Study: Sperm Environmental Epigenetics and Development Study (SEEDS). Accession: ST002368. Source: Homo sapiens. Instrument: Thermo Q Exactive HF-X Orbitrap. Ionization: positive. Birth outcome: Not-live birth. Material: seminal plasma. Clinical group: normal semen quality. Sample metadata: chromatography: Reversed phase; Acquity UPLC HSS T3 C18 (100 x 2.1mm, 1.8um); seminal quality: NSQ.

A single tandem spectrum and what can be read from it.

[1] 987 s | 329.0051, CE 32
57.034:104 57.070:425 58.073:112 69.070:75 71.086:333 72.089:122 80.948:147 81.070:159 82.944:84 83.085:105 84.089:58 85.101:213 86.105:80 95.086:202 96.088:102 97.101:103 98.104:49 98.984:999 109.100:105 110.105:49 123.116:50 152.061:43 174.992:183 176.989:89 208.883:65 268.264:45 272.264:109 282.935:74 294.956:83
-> Reads as inorganic or metal-containing ion. A better scan would help confirm this. The spectrum may be mixed.
